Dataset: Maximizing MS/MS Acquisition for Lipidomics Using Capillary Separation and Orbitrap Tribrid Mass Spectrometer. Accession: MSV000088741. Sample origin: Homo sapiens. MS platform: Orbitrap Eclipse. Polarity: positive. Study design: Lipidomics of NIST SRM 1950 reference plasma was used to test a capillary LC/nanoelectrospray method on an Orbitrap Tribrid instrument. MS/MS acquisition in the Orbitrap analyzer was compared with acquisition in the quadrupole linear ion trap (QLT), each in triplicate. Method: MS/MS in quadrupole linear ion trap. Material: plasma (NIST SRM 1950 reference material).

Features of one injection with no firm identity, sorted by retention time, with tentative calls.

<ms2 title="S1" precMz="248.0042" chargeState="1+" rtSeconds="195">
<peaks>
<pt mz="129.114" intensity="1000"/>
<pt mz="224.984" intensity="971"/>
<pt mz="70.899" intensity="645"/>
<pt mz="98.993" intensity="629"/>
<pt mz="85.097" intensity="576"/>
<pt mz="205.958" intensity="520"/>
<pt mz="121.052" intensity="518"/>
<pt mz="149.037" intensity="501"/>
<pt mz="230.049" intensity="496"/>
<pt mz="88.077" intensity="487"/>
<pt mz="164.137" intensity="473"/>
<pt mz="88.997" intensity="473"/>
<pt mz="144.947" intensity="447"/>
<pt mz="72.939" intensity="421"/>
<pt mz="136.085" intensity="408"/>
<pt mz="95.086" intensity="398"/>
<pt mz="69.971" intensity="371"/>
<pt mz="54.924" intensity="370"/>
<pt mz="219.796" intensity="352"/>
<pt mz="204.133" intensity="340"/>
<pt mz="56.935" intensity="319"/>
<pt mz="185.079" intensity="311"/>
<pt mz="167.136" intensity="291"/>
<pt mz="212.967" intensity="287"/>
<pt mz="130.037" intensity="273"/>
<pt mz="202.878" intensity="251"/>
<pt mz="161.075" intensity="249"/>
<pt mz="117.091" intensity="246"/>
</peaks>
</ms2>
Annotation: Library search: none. No formula scored well. Losses from the precursor: H2O + NH3 to 212.967.

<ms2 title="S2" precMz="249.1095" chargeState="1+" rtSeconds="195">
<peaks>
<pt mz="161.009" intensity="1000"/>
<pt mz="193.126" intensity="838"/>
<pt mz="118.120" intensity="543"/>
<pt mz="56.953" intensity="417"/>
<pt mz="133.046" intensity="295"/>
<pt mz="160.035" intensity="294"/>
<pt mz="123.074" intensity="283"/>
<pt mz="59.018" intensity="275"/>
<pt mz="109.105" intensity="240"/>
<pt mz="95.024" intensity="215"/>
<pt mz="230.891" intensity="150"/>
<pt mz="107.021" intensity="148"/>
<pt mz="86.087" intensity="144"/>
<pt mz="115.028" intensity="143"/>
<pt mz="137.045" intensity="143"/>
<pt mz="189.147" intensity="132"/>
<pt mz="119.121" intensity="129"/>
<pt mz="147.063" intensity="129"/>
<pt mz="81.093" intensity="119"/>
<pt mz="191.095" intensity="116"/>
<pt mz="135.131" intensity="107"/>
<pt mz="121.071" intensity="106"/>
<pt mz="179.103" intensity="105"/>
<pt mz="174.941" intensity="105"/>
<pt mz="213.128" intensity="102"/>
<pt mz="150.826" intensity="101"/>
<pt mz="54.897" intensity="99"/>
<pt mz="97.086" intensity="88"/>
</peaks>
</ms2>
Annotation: Best ion formula, uncertain: C12H18NaO4+. This scan alone may not settle the call. Much of the strong signal is not assigned to this ion.

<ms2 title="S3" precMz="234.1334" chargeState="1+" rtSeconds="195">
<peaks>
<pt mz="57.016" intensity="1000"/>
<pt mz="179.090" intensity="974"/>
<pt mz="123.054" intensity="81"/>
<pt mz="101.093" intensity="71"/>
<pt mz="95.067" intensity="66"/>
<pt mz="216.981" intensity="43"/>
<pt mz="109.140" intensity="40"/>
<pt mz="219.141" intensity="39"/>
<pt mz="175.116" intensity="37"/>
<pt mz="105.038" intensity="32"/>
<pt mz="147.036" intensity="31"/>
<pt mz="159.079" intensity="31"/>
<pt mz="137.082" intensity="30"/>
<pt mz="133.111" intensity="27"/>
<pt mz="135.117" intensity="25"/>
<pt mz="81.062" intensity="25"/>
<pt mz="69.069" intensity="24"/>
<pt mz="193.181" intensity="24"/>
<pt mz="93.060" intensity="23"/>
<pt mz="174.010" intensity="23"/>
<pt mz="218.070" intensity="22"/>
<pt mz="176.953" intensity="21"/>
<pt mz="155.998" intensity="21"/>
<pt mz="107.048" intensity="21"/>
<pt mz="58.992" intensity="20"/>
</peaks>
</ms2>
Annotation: Best ion formula, uncertain: C10H20NO5+. Much of the strong signal is not assigned to this ion.

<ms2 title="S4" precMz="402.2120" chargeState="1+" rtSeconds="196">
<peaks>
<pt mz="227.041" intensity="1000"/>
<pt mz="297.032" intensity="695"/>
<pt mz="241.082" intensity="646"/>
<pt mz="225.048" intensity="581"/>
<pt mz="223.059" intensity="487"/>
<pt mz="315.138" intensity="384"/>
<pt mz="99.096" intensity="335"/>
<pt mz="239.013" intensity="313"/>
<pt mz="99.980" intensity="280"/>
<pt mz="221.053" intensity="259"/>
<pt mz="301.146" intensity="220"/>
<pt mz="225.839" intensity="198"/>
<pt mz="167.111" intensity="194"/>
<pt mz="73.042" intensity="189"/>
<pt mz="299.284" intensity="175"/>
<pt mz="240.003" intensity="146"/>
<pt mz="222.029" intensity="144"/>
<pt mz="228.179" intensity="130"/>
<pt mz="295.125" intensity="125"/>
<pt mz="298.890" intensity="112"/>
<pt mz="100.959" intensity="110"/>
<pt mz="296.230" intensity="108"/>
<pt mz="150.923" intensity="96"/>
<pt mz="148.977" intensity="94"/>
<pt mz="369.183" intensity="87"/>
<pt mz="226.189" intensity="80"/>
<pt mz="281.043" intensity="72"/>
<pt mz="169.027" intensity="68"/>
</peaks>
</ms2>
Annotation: Likely siloxane background ion. This scan alone may not settle the call.

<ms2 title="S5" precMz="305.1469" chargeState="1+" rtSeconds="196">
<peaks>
<pt mz="121.039" intensity="1000" label="C6H5N2O+"/>
<pt mz="212.966" intensity="375"/>
<pt mz="99.100" intensity="101"/>
<pt mz="58.895" intensity="88"/>
<pt mz="161.011" intensity="72"/>
<pt mz="163.951" intensity="59"/>
<pt mz="145.110" intensity="58"/>
<pt mz="149.049" intensity="57"/>
<pt mz="91.037" intensity="56"/>
<pt mz="162.992" intensity="51"/>
<pt mz="195.011" intensity="50"/>
<pt mz="179.068" intensity="50" label="C8H12NaO3+"/>
<pt mz="289.244" intensity="48"/>
<pt mz="173.001" intensity="44"/>
<pt mz="211.228" intensity="44"/>
<pt mz="165.173" intensity="43"/>
<pt mz="147.015" intensity="42"/>
<pt mz="109.067" intensity="41"/>
<pt mz="166.093" intensity="38"/>
<pt mz="115.000" intensity="37"/>
<pt mz="135.016" intensity="36"/>
<pt mz="233.234" intensity="34"/>
<pt mz="181.036" intensity="33"/>
<pt mz="85.080" intensity="32"/>
<pt mz="106.957" intensity="32"/>
<pt mz="155.131" intensity="31"/>
<pt mz="261.100" intensity="30"/>
<pt mz="133.041" intensity="30"/>
</peaks>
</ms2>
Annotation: Best ion formula, uncertain: C14H22N2NaO4+. Another ion of the same compound would help confirm this.

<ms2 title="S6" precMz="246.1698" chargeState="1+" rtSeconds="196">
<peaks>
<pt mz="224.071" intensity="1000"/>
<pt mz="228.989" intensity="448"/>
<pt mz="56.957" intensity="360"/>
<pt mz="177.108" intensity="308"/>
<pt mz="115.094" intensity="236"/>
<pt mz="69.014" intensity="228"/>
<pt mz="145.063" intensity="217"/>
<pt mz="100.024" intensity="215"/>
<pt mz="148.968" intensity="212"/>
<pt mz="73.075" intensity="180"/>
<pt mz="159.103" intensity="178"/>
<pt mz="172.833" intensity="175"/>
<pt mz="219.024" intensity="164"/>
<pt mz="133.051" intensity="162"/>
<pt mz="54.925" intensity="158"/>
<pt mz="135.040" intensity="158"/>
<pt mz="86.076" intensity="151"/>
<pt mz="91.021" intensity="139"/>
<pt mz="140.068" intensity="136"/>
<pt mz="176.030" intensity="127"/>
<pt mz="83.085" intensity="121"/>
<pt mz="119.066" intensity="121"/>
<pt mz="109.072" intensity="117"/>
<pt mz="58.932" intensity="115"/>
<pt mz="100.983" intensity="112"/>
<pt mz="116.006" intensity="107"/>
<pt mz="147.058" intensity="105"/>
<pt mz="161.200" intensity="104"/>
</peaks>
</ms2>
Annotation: Best ion formula, uncertain: C12H24NO4+. This scan alone may not settle the call. Much of the strong signal is not assigned to this ion.

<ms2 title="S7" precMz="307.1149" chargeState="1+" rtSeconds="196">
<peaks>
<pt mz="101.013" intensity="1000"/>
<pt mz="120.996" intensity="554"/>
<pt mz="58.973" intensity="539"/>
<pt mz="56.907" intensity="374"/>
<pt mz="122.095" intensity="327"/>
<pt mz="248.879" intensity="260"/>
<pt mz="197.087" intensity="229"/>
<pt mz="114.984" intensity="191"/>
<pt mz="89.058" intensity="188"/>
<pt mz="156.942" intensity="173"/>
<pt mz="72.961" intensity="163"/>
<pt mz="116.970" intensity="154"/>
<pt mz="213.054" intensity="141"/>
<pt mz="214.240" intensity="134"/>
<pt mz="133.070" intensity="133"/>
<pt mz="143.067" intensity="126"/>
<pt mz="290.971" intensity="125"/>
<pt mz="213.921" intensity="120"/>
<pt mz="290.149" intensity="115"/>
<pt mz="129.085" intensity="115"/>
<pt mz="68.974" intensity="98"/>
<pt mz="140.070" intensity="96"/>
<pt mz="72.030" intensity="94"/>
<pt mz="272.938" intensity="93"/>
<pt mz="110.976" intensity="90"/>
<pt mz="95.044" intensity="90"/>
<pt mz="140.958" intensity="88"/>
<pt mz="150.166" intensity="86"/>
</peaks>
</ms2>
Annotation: Best ion formula, uncertain: C14H20NaO6+. Another ion of the same compound would help confirm this. Much of the strong signal is not assigned to this ion.

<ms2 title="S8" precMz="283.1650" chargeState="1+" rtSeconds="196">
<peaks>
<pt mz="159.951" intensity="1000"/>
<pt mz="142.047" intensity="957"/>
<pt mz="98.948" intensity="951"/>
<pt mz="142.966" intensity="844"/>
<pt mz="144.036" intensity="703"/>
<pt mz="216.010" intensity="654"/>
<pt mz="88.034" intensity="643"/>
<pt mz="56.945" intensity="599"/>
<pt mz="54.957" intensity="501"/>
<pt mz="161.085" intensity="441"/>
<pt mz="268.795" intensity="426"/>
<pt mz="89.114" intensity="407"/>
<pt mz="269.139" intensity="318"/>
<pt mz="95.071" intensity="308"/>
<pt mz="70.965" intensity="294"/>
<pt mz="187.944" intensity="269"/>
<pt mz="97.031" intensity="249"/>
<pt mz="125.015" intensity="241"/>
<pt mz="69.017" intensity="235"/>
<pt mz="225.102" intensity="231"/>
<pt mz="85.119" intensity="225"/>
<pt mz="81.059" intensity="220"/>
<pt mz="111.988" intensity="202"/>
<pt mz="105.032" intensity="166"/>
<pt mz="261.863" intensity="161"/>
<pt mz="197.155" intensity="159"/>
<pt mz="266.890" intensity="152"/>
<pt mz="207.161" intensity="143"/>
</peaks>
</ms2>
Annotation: Best ion formula, uncertain: C14H23N2O4+. This scan alone may not settle the call. Much of the strong signal is not assigned to this ion.

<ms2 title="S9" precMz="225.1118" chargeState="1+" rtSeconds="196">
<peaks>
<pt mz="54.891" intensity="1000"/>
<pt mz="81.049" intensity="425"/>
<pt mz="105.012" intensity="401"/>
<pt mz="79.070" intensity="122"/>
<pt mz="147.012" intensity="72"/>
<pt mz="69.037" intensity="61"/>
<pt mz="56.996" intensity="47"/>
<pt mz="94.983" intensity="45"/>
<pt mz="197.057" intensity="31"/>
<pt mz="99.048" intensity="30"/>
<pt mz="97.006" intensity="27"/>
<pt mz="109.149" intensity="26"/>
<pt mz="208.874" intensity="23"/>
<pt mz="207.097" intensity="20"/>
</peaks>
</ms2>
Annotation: Composition C12H17O4+; not identified further. This scan alone may not settle the call. Much of the strong signal is not assigned to this ion.

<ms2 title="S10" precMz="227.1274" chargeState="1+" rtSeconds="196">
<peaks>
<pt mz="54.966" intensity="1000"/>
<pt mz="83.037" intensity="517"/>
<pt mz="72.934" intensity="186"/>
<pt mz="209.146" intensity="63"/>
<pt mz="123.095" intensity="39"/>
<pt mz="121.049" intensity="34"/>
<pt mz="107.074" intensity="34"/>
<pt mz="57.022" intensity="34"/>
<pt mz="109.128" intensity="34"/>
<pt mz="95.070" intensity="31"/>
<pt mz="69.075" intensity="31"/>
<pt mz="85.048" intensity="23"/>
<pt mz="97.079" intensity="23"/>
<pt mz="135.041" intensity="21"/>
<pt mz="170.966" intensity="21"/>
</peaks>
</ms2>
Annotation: Composition C12H19O4+; not identified further. This scan alone may not settle the call. Much of the strong signal is not assigned to this ion.

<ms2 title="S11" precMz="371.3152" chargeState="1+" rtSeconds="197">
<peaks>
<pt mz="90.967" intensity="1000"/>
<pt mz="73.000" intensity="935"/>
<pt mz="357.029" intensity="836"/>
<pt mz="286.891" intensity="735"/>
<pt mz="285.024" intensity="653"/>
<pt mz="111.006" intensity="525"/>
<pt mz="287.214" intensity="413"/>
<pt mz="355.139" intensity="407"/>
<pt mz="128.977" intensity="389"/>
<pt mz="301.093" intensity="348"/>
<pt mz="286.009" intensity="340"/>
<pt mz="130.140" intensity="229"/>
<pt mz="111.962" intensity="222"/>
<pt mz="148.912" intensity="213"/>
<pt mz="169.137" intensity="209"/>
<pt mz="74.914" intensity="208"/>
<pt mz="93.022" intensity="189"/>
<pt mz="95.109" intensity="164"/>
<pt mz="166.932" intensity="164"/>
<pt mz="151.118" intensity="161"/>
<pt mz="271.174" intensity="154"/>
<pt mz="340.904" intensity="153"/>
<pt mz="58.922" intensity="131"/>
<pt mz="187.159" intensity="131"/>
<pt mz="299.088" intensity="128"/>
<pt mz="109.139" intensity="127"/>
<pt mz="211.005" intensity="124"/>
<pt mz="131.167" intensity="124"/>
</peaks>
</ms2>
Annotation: Best ion formula, uncertain: C22H43O4+. This scan alone may not settle the call. Much of the strong signal is not assigned to this ion.

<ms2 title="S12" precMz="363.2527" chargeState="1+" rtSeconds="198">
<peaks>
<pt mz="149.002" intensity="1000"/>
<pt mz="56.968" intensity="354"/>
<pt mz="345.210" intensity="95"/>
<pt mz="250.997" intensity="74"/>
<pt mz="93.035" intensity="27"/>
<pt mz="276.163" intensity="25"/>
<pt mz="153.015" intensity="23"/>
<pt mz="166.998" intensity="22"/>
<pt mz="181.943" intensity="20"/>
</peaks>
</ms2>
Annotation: Best ion formula, uncertain: C22H35O4+. This scan alone may not settle the call. Much of the strong signal is not assigned to this ion.

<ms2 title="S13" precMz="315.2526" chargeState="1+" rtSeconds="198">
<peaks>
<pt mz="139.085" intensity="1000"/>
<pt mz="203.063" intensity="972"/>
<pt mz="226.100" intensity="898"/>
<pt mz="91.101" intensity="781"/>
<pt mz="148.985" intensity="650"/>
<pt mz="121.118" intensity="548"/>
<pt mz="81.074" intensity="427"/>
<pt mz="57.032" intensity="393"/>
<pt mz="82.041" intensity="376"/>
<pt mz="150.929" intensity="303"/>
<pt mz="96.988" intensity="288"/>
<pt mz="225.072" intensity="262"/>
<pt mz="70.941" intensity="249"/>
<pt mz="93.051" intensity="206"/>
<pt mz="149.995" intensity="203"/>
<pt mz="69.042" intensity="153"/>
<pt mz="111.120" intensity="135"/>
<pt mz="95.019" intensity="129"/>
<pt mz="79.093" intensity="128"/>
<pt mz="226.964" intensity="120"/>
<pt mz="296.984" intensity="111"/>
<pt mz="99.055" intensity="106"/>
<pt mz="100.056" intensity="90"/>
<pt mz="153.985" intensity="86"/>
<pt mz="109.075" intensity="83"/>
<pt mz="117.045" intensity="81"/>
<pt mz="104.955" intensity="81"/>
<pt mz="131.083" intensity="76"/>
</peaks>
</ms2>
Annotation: Best ion formula, uncertain: C18H35O4+. This scan alone may not settle the call. Much of the strong signal is not assigned to this ion.

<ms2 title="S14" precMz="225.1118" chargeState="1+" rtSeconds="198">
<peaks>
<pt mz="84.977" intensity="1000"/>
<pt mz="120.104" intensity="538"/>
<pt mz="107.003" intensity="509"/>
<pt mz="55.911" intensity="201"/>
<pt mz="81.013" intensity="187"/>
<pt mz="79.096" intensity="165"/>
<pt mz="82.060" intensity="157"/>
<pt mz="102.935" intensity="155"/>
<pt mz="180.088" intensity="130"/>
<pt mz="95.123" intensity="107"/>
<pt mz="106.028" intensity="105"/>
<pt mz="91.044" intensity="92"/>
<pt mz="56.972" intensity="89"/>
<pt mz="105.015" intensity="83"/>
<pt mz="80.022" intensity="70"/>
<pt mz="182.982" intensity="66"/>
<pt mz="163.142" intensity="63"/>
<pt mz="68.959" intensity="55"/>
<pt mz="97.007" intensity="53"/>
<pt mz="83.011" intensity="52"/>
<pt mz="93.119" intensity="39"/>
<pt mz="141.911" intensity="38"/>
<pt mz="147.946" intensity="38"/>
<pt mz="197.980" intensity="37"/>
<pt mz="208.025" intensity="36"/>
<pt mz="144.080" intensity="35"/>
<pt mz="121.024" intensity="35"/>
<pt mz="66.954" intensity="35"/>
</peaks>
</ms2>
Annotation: Composition C12H17O4+; not identified further. This scan alone may not settle the call. Much of the strong signal is not assigned to this ion.

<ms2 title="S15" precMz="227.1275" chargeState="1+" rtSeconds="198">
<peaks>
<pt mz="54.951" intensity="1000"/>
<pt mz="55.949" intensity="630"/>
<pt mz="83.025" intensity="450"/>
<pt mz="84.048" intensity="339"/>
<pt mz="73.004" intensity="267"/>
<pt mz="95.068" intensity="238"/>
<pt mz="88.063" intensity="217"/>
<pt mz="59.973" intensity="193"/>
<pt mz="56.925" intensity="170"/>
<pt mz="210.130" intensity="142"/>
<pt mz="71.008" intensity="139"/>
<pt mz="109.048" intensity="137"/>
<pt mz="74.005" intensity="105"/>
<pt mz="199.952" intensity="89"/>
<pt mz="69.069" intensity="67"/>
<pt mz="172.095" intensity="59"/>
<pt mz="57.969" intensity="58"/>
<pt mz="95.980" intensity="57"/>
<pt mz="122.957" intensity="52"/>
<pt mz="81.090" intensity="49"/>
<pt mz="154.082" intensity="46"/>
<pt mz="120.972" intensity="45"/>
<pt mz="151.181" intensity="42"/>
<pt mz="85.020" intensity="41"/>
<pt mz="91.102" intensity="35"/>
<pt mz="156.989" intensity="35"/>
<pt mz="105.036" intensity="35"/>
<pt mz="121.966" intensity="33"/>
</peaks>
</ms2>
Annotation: Best ion formula, uncertain: C12H19O4+. This scan alone may not settle the call. Much of the strong signal is not assigned to this ion.
